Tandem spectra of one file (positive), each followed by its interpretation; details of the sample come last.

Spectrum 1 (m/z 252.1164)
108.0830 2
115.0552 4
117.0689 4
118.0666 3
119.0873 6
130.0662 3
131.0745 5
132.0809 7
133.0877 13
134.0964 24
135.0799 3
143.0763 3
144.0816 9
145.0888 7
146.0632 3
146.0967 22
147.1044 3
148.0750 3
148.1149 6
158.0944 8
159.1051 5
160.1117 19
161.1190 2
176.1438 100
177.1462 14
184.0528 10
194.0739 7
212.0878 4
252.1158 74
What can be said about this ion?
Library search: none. Formula candidates: C12H18N3OS+, score 0.32. Mass differences fit C5H8 to 184.0528. Elutes at 14.2 min.

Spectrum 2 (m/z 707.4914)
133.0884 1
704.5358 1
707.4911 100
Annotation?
Composition C35H72NaO12+; not identified further. Another ion of the same compound would help confirm this. Elutes at 9.1 min.

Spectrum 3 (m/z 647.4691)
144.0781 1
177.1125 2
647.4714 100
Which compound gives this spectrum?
C33H68NaO10+; most likely C33H68O10 as [M+Na]+. No structure assigned. This scan alone may not settle the call. Estimated probability 0.72. Elutes at 10.0 min.
Structure candidates for C33H68O10 [M+Na]+, most likely first: CCCCCCCCCCCCCCCOCCOCCOCCOCCOCCOCCOCCOCCOCCO (0.17); CCCCCCCCCCCCOCC(C)OCC(C)OCC(C)OCCOCCOCCOCCOCCOCCO (0.07); CCCCCCCCCCCCCOCCOCCOCCOCCOCCOCCOCCOCCOCCOCC (0.06); none of these (0.70)

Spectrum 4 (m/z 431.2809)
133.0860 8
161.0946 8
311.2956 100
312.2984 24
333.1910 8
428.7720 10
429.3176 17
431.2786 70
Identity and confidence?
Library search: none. Formula candidates: C24H40NaO5+, score 0.09. Elutes at 9.0 min.

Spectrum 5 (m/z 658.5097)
117.0906 10 C6H13O2+
133.0856 100
134.0880 11
135.0983 6
141.1625 7 C10H21+
161.1160 7 C8H17O3+
175.0942 8
177.1117 95
178.1142 9
183.2114 25 C13H27+
219.1252 5
221.1385 31 C10H21O5+
222.1396 9
227.2358 16 C15H31O+
239.1476 6 C10H23O6+
265.1639 11 C12H25O6+
271.2627 36 C17H35O2+
272.2685 5
309.1903 7 C14H29O7+
315.2867 21 C19H39O3+
316.2907 7
327.2000 6 C14H31O8+
371.2358 7
377.3277 5 C21H45O5+
459.2825 18 C20H43O11+
460.2912 8
509.4002 5 C27H57O8+
641.4821 38 C33H69O11+ (loss of NH3)
642.4837 18
658.5100 34 C33H72NO11+ precursor
Which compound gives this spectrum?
[M+NH4]+ of C33H68O11; a weak lead is C13-Alcohol-10-ethoxylate, CCCCCCCCCCCCCOCCOCCOCCOCCOCCOCCOCCOCCOCCOCCO or something close to it. Class: Organooxygen compounds. Estimated probability 0.52. Elutes at 9.1 min.
Structure candidates for C33H68O11 [M+NH4]+, most likely first: C13-Alcohol-10-ethoxylate, CCCCCCCCCCCCCOCCOCCOCCOCCOCCOCCOCCOCCOCCOCCO (0.41); CC(C)CCCCCCCCCCOCCOCCOCCOCCOCCOCCOCCOCCOCCOCCO (0.04); none of these (0.55)

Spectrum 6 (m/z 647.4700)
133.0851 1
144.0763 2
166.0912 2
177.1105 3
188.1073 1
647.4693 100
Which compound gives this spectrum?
C33H68NaO10+; most likely C33H68O10 as [M+Na]+. No structure assigned. This scan alone may not settle the call. Estimated probability 0.72. Elutes at 10.0 min.
Structure candidates for C33H68O10 [M+Na]+, most likely first: CCCCCCCCCCCCCCCOCCOCCOCCOCCOCCOCCOCCOCCOCCO (0.17); CCCCCCCCCCCCOCC(C)OCC(C)OCC(C)OCCOCCOCCOCCOCCOCCO (0.07); CCCCCCCCCCCCCOCCOCCOCCOCCOCCOCCOCCOCCOCCOCC (0.06); none of these (0.70)

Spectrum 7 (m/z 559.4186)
135.0423 11
146.0734 2
161.0963 53 C11H13O+
162.0997 9
163.0987 2
239.1055 3
295.1700 8
559.4169 100 C29H60NaO8+ precursor
Identity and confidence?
Ion formula probably C29H60NaO8+. Class: Organooxygen compounds. This scan alone may not settle the call. Estimated probability 0.72. Elutes at 9.9 min.
Structure candidates for C29H60O8 [M+Na]+, most likely first: CCCCCCCCCCCCCOCCOCCOCCOCCOCCOCCOCCOCC (0.23); CCCCCCCCCCCCCCCOCCOCCOCCOCCOCCOCCOCCO (0.09); none of these (0.68)

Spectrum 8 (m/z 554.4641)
127.1490 5 C9H19+
133.0856 100
134.0899 11
155.1780 7 C11H23+
175.0922 6
177.1126 82
195.1206 7 C8H19O5+
211.2434 11 C15H31+
221.1350 14
255.2711 6
265.1666 5
283.1773 8
299.2951 14 C19H39O2+
309.1915 5
327.2006 45 C14H31O8+
328.2057 7
343.3224 14
493.4117 7 C27H57O7+ (loss of C2H7NO)
537.4334 22 C29H61O8+ (loss of NH3)
538.4435 9
554.4655 5 C29H64NO8+ precursor
Identity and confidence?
[M+NH4]+ of C29H60O8; a weak lead is CCCCCCCCCCCCCCCOCCOCCOCCOCCOCCOCCOCCO or something close to it. Class: Organooxygen compounds. Estimated probability 0.54. Elutes at 10.1 min.
Structure candidates for C29H60O8 [M+NH4]+, most likely first: CCCCCCCCCCCCCCCOCCOCCOCCOCCOCCOCCOCCO (0.54); none of these (0.46)

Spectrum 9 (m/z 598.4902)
97.0995 6 C7H13+
113.1321 9 C8H17+
117.0924 7 C6H13O2+
133.0860 100
134.0887 12
135.0441 6 C8H7O2+
141.1644 5 C10H21+
155.1798 5 C11H23+
177.1121 67
178.1150 6
211.2431 10 C15H31+
221.1397 21
239.1469 6 C10H23O6+
255.2722 10
283.1754 8 C12H27O7+
299.2920 26 C19H39O2+
300.2972 10
327.2051 8
343.3219 8
371.2297 26 C16H35O9+
372.2330 10
581.4624 22 C31H65O9+ (loss of NH3)
582.4669 5
598.4827 8 C31H68NO9+ precursor
Identity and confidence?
[M+NH4]+ of C31H64O9; a weak lead is CCCCCCCCCCCCCCCOCCOCCOCCOCCOCCOCCOCCOCCO or something close to it. Class: Organooxygen compounds. Estimated probability 0.51. Elutes at 10.1 min.
Structure candidates for C31H64O9 [M+NH4]+, most likely first: CCCCCCCCCCCCCCCOCCOCCOCCOCCOCCOCCOCCOCCO (0.41); none of these (0.59)

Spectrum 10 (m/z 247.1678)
107.0598 11 C6H7N2+
124.0875 100 C6H10N3+
125.0901 7
148.0872 38 C8H10N3+ (loss of C4H9N3)
149.0903 4
165.1134 18 C8H13N4+ (loss of C4H6N2)
189.1128 9 C10H13N4+ (loss of C2H6N2)
206.1430 2
230.1406 2
Annotation?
Ion formula probably C12H19N6+. Estimated probability 0.74. Elutes at 14.2 min.

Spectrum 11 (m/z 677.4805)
133.0868 2
283.2634 3 C18H35O2+
284.2661 2
677.4789 100 C34H70NaO11+ precursor
What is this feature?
[M+Na]+ of C34H70O11; a weak lead is CCCCCCCCCCCCCCOCCOCCOCCOCCOCCOCCOCCOCCOCCOCCO or something close to it. Class: Organooxygen compounds. Another ion of the same compound would help confirm this. Estimated probability 0.51. Elutes at 9.5 min.

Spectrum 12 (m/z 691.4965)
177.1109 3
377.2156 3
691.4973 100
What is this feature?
C35H72NaO11+; most likely C35H72O11 as [M+Na]+. No structure assigned. Another ion of the same compound would help confirm this. Estimated probability 0.77. Elutes at 9.9 min.

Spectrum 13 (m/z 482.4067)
89.0590 7
117.0896 9 C6H13O2+
133.0860 100
134.0876 9
154.9303 4
177.1115 63
178.1146 7
183.2107 18 C13H27+
184.2130 10
195.1241 18 C8H19O5+
221.1371 7
227.2382 6 C15H31O+
239.1487 20 C10H23O6+
265.1661 4 C12H25O6+
271.2593 11
283.1758 53 C12H27O7+
284.1793 9
377.3274 6 C21H45O5+
465.3752 11 C25H53O7+ (loss of NH3)
466.3926 9
What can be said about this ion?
C25H56NO7+; most likely C25H52O7 as [M+NH4]+. No structure assigned. Class: Organooxygen compounds. Estimated probability 0.87. Elutes at 9.3 min.
Structure candidates for C25H52O7 [M+NH4]+, most likely first: CCCCCCCCCCCCCOCCOCCOCCOCCOCCOCCO (0.24); CCCCCCCCCCCC(C)OCCOCCOCCOCCOCCOCCO (in silico) (0.08); none of these (0.68)

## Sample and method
Organism listed for the study: Homo sapiens
Mass spectrometer: maXis
Material: child mattress dust
Health: no asthma
Project: Mattress Dust
Keywords: asthma
